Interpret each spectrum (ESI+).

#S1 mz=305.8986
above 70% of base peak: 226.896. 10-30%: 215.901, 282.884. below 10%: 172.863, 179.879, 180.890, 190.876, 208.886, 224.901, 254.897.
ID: Likely inorganic or metal-containing ion. This scan alone may not settle the call. Retention 12.6 min.

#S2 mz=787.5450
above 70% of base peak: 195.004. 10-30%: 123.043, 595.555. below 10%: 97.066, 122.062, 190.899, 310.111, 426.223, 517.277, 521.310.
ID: Ion formula probably C41H81NaO10P+. Retention 9.2 min.
Assigned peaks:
  m/z 195.004 C3H9NaO6P+
  m/z 97.066 C6H9O+

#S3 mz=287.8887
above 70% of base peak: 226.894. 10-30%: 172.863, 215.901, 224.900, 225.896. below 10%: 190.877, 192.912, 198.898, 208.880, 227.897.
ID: Likely inorganic or metal-containing ion. Retention 12.7 min.

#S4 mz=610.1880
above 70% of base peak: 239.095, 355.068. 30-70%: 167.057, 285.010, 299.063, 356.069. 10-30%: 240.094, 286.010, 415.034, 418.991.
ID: Likely siloxane background ion. This scan alone may not settle the call. Retention 10.1 min.

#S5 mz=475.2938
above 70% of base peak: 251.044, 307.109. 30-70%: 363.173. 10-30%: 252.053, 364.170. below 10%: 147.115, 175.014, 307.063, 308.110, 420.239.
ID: Likely formula C28H43O4P ([M+H]+, ion C28H44O4P+). Likely class: Organic phosphoric acids and derivatives. Retention 7.1 min.
Assigned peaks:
  m/z 363.173 C20H28O4P+ (C8H16 lost)
  m/z 307.109 C16H20O4P+ (C12H24 lost)
Chance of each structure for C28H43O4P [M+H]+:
  bis(2,4-ditert-butylphenyl) hydrogen phosphate, CC(C)(C)c1ccc(OP(=O)(O)Oc2ccc(C(C)(C)C)cc2C(C)(C)C)c(C(C)(C)C)c1, p=30%
  bis(2,6-ditert-butylphenyl) hydrogen phosphate, CC(C)(C)c1cccc(C(C)(C)C)c1OP(=O)(O)Oc1c(C(C)(C)C)cccc1C(C)(C)C, p=7%
  CC(C)(C)CC(C)(C)c1ccc(OP(=O)(O)Oc2ccc(C(C)(C)CC(C)(C)C)cc2)cc1, p=4%
  bis(3,5-ditert-butylphenyl) hydrogen phosphate, CC(C)(C)c1cc(OP(=O)(O)Oc2cc(C(C)(C)C)cc(C(C)(C)C)c2)cc(C(C)(C)C)c1, p=3%
  none of these, p=56%

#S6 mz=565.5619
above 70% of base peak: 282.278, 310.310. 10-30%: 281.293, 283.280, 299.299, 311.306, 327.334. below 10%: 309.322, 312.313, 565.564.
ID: Tentatively N-[2-(hexadecanoylamino)ethyl]octadecanamide, CCCCCCCCCCCCCCCCCC(=O)NCCNC(=O)CCCCCCCCCCCCCCC or a related isomer (C36H72N2O2, [M+H]+). Retention 9.5 min.
Assigned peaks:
  m/z 565.564 precursor
  m/z 311.306 C19H39N2O+
  m/z 310.310 C20H40NO+
  m/z 282.278 C18H36NO+
  m/z 281.293 C18H37N2+
Chance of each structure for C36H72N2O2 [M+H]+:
  N-[2-(hexadecanoylamino)ethyl]octadecanamide, CCCCCCCCCCCCCCCCCC(=O)NCCNC(=O)CCCCCCCCCCCCCCC, p=43%
  none of these, p=57%

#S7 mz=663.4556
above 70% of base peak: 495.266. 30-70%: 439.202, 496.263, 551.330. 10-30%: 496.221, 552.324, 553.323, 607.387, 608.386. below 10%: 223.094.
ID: [M+H]+ of C42H63O4P; best candidate, uncertain: Tris(2,4-di-tert-butylphenyl)phosphate, CC(C)(C)c1ccc(OP(=O)(Oc2ccc(C(C)(C)C)cc2C(C)(C)C)Oc2ccc(C(C)(C)C)cc2C(C)(C)C)c(C(C)(C)C)c1. Likely class: Organic phosphoric acids and derivatives. Retention 10.2 min.
Assigned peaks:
  m/z 551.330 C34H48O4P+ (C8H16 lost)
  m/z 495.266 C30H40O4P+ (C12H24 lost)
  m/z 439.202 C26H32O4P+
Chance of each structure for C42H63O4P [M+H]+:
  Tris(2,4-di-tert-butylphenyl)phosphate, CC(C)(C)c1ccc(OP(=O)(Oc2ccc(C(C)(C)C)cc2C(C)(C)C)Oc2ccc(C(C)(C)C)cc2C(C)(C)C)c(C(C)(C)C)c1, p=52%
  none of these, p=48%

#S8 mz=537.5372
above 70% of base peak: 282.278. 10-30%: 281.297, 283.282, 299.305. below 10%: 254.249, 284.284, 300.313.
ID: Tentatively N-[2-(hexadecanoylamino)ethyl]hexadecanamide, CCCCCCCCCCCCCCCC(=O)NCCNC(=O)CCCCCCCCCCCCCCC or a related isomer (C34H68N2O2, [M+H]+). Retention 10.4 min.
Assigned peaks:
  m/z 299.305 C18H39N2O+
  m/z 282.278 C18H36NO+
  m/z 281.297 C18H37N2+
Chance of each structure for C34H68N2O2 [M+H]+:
  N-[2-(hexadecanoylamino)ethyl]hexadecanamide, CCCCCCCCCCCCCCCC(=O)NCCNC(=O)CCCCCCCCCCCCCCC, p=66%
  none of these, p=34%

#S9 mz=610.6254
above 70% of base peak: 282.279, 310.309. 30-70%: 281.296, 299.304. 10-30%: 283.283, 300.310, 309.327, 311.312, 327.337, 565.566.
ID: Candidate ion formulas, none certain: C38H80N3O2+, score 0.14. Retention 11.5 min.

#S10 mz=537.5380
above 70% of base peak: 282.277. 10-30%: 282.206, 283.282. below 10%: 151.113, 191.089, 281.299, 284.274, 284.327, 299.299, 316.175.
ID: The ion is C34H69N2O2+. This scan alone may not settle the call. Retention 8.6 min.

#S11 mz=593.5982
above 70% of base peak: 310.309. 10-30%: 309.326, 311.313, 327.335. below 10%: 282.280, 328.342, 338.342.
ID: [M+H]+ of C38H76N2O2; probably CCCCCCCCCCCCCCCCCC(=O)NCCNC(=O)CCCCCCCCCCCCCCCCC or a near isomer. Retention 9.6 min.
Assigned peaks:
  m/z 327.335 C20H43N2O+
  m/z 310.309 C20H40NO+
  m/z 309.326 C20H41N2+
Chance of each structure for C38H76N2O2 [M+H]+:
  CCCCCCCCCCCCCCCCCC(=O)NCCNC(=O)CCCCCCCCCCCCCCCCC, p=75%
  none of these, p=25%

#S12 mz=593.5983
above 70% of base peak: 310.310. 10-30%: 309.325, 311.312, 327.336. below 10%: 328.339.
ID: [M+H]+ of C38H76N2O2; probably CCCCCCCCCCCCCCCCCC(=O)NCCNC(=O)CCCCCCCCCCCCCCCCC or a near isomer. Retention 9.6 min.
Assigned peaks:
  m/z 327.336 C20H43N2O+
  m/z 310.310 C20H40NO+
  m/z 309.325 C20H41N2+
Chance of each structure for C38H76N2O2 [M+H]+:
  CCCCCCCCCCCCCCCCCC(=O)NCCNC(=O)CCCCCCCCCCCCCCCCC, p=75%
  none of these, p=25%

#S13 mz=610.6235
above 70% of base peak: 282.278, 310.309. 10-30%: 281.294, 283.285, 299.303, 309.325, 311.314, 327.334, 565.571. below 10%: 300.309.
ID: Losses from the precursor: C2H7N to 565.571. Candidate ion formulas, none certain: C38H80N3O2+, score 0.08. Retention 11.5 min.

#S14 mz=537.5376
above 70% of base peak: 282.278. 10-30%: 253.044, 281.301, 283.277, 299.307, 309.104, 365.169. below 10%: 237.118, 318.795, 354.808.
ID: Ion formula probably C34H69N2O2+. Retention 9.4 min.
Assigned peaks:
  m/z 299.307 C18H39N2O+
  m/z 283.277 C17H35N2O+
  m/z 282.278 C18H36NO+
Chance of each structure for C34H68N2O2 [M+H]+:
  N-[2-(hexadecanoylamino)ethyl]hexadecanamide, CCCCCCCCCCCCCCCC(=O)NCCNC(=O)CCCCCCCCCCCCCCC, p=38%
  none of these, p=62%

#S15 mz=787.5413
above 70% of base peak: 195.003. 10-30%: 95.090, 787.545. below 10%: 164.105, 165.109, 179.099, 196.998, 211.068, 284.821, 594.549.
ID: Likely formula C41H81O10P ([M+Na]+, ion C41H81NaO10P+). Retention 8.7 min.
Assigned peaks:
  m/z 787.545 precursor
  m/z 195.003 C3H9NaO6P+

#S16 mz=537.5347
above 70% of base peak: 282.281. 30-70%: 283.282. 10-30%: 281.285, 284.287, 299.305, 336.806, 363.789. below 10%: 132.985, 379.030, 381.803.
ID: Ion formula probably C34H69N2O2+. Retention 10.4 min.
Assigned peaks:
  m/z 299.305 C18H39N2O+
  m/z 282.281 C18H36NO+
  m/z 281.285 C19H37O+
Chance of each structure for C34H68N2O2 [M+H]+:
  N-[2-(hexadecanoylamino)ethyl]hexadecanamide, CCCCCCCCCCCCCCCC(=O)NCCNC(=O)CCCCCCCCCCCCCCC, p=38%
  none of these, p=62%

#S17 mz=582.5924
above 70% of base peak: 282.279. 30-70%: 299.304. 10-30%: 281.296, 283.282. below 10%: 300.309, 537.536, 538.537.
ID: [M+NH4]+ of C36H72N2O2; probably N-[2-(hexadecanoylamino)ethyl]octadecanamide, CCCCCCCCCCCCCCCCCC(=O)NCCNC(=O)CCCCCCCCCCCCCCC or a near isomer. Retention 10.5 min.
Assigned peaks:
  m/z 537.536 C34H69N2O2+ (C2H7N lost)
  m/z 282.279 C18H36NO+
  m/z 281.296 C18H37N2+
Chance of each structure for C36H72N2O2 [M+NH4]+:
  N-[2-(hexadecanoylamino)ethyl]octadecanamide, CCCCCCCCCCCCCCCCCC(=O)NCCNC(=O)CCCCCCCCCCCCCCC, p=71%
  none of these, p=29%

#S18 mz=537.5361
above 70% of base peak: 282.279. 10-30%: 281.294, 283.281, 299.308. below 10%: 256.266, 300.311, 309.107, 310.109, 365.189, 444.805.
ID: Tentatively N-[2-(hexadecanoylamino)ethyl]hexadecanamide, CCCCCCCCCCCCCCCC(=O)NCCNC(=O)CCCCCCCCCCCCCCC or a related isomer (C34H68N2O2, [M+H]+). Likely class: Fatty Acyls. Retention 8.8 min.
Assigned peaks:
  m/z 299.308 C18H39N2O+
  m/z 282.279 C18H36NO+
  m/z 281.294 C18H37N2+
  m/z 256.266 C16H34NO+
Chance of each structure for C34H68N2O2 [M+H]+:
  N-[2-(hexadecanoylamino)ethyl]hexadecanamide, CCCCCCCCCCCCCCCC(=O)NCCNC(=O)CCCCCCCCCCCCCCC, p=61%
  none of these, p=39%

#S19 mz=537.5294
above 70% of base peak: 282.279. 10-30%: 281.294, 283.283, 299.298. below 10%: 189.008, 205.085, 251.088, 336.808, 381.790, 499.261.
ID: Tentatively N-[2-(hexadecanoylamino)ethyl]hexadecanamide, CCCCCCCCCCCCCCCC(=O)NCCNC(=O)CCCCCCCCCCCCCCC or a related isomer (C34H68N2O2, [M+H]+). This scan alone may not settle the call. Retention 10.3 min.
Assigned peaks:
  m/z 282.279 C18H36NO+
  m/z 281.294 C18H37N2+
Chance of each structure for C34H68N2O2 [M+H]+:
  N-[2-(hexadecanoylamino)ethyl]hexadecanamide, CCCCCCCCCCCCCCCC(=O)NCCNC(=O)CCCCCCCCCCCCCCC, p=57%
  none of these, p=43%

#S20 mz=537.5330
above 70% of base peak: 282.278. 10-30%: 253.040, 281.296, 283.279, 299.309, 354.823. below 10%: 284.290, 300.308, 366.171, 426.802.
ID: Ion formula probably C34H69N2O2+. Retention 9.4 min.
Assigned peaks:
  m/z 282.278 C18H36NO+
  m/z 281.296 C18H37N2+
Chance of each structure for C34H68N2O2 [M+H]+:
  N-[2-(hexadecanoylamino)ethyl]hexadecanamide, CCCCCCCCCCCCCCCC(=O)NCCNC(=O)CCCCCCCCCCCCCCC, p=38%
  none of these, p=62%

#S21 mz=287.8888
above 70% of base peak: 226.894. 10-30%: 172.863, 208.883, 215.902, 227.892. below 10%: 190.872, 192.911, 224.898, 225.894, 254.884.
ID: Likely inorganic or metal-containing ion. Retention 12.7 min.

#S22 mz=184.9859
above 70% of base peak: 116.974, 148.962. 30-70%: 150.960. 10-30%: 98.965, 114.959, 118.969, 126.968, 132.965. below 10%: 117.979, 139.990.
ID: Likely inorganic or metal-containing ion. Retention 12.4 min.

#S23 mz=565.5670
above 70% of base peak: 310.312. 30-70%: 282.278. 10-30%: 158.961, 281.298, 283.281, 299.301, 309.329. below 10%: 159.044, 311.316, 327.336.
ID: [M+H]+ of C36H72N2O2; probably N-[2-(hexadecanoylamino)ethyl]octadecanamide, CCCCCCCCCCCCCCCCCC(=O)NCCNC(=O)CCCCCCCCCCCCCCC or a near isomer. This scan alone may not settle the call. Retention 11.5 min.
Assigned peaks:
  m/z 327.336 C20H43N2O+
  m/z 310.312 C20H40NO+
  m/z 309.329 C20H41N2+
  m/z 282.278 C18H36NO+
  m/z 281.298 C18H37N2+
Chance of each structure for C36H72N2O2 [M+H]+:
  N-[2-(hexadecanoylamino)ethyl]octadecanamide, CCCCCCCCCCCCCCCCCC(=O)NCCNC(=O)CCCCCCCCCCCCCCC, p=74%
  none of these, p=26%

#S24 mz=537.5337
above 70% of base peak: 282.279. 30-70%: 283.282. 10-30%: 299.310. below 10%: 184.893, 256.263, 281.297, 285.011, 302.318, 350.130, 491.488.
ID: Tentatively N-[2-(hexadecanoylamino)ethyl]hexadecanamide, CCCCCCCCCCCCCCCC(=O)NCCNC(=O)CCCCCCCCCCCCCCC or a related isomer (C34H68N2O2, [M+H]+). Likely class: Fatty Acyls. Retention 8.7 min.
Assigned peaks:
  m/z 491.488 C33H63O2+ (CH6N2 lost)
  m/z 282.279 C18H36NO+
  m/z 281.297 C18H37N2+
  m/z 256.263 C16H34NO+
Chance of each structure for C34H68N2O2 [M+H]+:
  N-[2-(hexadecanoylamino)ethyl]hexadecanamide, CCCCCCCCCCCCCCCC(=O)NCCNC(=O)CCCCCCCCCCCCCCC, p=67%
  none of these, p=33%

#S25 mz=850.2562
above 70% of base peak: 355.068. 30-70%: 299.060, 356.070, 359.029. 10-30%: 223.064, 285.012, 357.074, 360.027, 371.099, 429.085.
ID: Likely siloxane background ion. Retention 9.4 min.

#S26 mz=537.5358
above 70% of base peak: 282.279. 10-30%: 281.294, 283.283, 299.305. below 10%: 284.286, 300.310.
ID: Tentatively N-[2-(hexadecanoylamino)ethyl]hexadecanamide, CCCCCCCCCCCCCCCC(=O)NCCNC(=O)CCCCCCCCCCCCCCC or a related isomer (C34H68N2O2, [M+H]+). Retention 10.4 min.
Assigned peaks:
  m/z 299.305 C18H39N2O+
  m/z 282.279 C18H36NO+
  m/z 281.294 C18H37N2+
Chance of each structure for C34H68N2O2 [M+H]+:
  N-[2-(hexadecanoylamino)ethyl]hexadecanamide, CCCCCCCCCCCCCCCC(=O)NCCNC(=O)CCCCCCCCCCCCCCC, p=68%
  none of these, p=32%

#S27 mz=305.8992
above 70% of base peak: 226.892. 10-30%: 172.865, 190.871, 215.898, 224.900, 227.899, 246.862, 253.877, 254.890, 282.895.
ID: Likely inorganic or metal-containing ion. This scan alone may not settle the call. Retention 12.7 min.

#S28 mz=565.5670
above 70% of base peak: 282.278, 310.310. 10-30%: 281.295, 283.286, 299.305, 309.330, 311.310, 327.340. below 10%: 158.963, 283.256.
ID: [M+H]+ of C36H72N2O2; probably N-[2-(hexadecanoylamino)ethyl]octadecanamide, CCCCCCCCCCCCCCCCCC(=O)NCCNC(=O)CCCCCCCCCCCCCCC or a near isomer. Retention 11.5 min.
Assigned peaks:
  m/z 327.340 C20H43N2O+
  m/z 310.310 C20H40NO+
  m/z 299.305 C18H39N2O+
  m/z 282.278 C18H36NO+
  m/z 281.295 C18H37N2+
Chance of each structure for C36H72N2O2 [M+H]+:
  N-[2-(hexadecanoylamino)ethyl]octadecanamide, CCCCCCCCCCCCCCCCCC(=O)NCCNC(=O)CCCCCCCCCCCCCCC, p=72%
  none of these, p=28%

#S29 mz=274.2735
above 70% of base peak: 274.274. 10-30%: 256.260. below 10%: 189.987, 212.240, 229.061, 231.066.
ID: Ion formula probably C16H36NO2+. Retention 4.9 min.

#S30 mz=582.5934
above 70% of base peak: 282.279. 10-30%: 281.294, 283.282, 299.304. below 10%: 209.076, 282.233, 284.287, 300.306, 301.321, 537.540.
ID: [M+NH4]+ of C36H72N2O2; probably N-[2-(hexadecanoylamino)ethyl]octadecanamide, CCCCCCCCCCCCCCCCCC(=O)NCCNC(=O)CCCCCCCCCCCCCCC or a near isomer. Retention 10.4 min.
Assigned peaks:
  m/z 537.540 C34H69N2O2+ (C2H7N lost)
  m/z 299.304 C18H39N2O+
  m/z 282.279 C18H36NO+
  m/z 281.294 C18H37N2+
Chance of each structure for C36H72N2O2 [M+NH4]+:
  N-[2-(hexadecanoylamino)ethyl]octadecanamide, CCCCCCCCCCCCCCCCCC(=O)NCCNC(=O)CCCCCCCCCCCCCCC, p=71%
  none of these, p=29%

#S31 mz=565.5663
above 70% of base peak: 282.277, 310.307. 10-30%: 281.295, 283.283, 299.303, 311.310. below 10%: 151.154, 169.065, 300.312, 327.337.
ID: The ion is C36H73N2O2+. This scan alone may not settle the call. Some main peaks are unassigned, so the spectrum may be mixed. Retention 9.5 min.

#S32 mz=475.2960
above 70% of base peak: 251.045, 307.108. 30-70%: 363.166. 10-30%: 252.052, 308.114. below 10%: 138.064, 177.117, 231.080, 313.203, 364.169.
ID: Likely formula C28H43O4P ([M+H]+, ion C28H44O4P+). Retention 7.2 min.
Assigned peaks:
  m/z 307.108 C16H20O4P+ (C12H24 lost)
  m/z 251.045 C12H12O4P+
Chance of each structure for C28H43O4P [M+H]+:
  bis(2,4-ditert-butylphenyl) hydrogen phosphate, CC(C)(C)c1ccc(OP(=O)(O)Oc2ccc(C(C)(C)C)cc2C(C)(C)C)c(C(C)(C)C)c1, p=30%
  bis(2,6-ditert-butylphenyl) hydrogen phosphate, CC(C)(C)c1cccc(C(C)(C)C)c1OP(=O)(O)Oc1c(C(C)(C)C)cccc1C(C)(C)C, p=7%
  CC(C)(C)CC(C)(C)c1ccc(OP(=O)(O)Oc2ccc(C(C)(C)CC(C)(C)C)cc2)cc1, p=4%
  bis(3,5-ditert-butylphenyl) hydrogen phosphate, CC(C)(C)c1cc(OP(=O)(O)Oc2cc(C(C)(C)C)cc(C(C)(C)C)c2)cc(C(C)(C)C)c1, p=3%
  none of these, p=56%

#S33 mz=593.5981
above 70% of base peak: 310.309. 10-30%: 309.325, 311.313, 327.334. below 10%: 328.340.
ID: [M+H]+ of C38H76N2O2; probably CCCCCCCCCCCCCCCCCC(=O)NCCNC(=O)CCCCCCCCCCCCCCCCC or a near isomer. Likely class: Fatty Acyls. Retention 9.6 min.
Assigned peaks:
  m/z 310.309 C20H40NO+
  m/z 309.325 C20H41N2+
Chance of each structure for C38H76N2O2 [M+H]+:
  CCCCCCCCCCCCCCCCCC(=O)NCCNC(=O)CCCCCCCCCCCCCCCCC, p=75%
  none of these, p=25%

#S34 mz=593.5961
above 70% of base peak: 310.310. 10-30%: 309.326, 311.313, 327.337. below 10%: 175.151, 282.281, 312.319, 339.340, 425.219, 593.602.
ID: [M+H]+ of C38H76N2O2; probably CCCCCCCCCCCCCCCCCC(=O)NCCNC(=O)CCCCCCCCCCCCCCCCC or a near isomer. Retention 9.5 min.
Assigned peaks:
  m/z 593.602 precursor
  m/z 339.340 C21H43N2O+
  m/z 327.337 C20H43N2O+
  m/z 310.310 C20H40NO+
  m/z 309.326 C20H41N2+
  m/z 282.281 C18H36NO+
Chance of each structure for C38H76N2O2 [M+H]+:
  CCCCCCCCCCCCCCCCCC(=O)NCCNC(=O)CCCCCCCCCCCCCCCCC, p=73%
  none of these, p=27%

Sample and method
Organism or sample type: Bacillus subtilis
Mass spectrometer: maXis
Strain: EA-CB0015
Run type: standard
Study: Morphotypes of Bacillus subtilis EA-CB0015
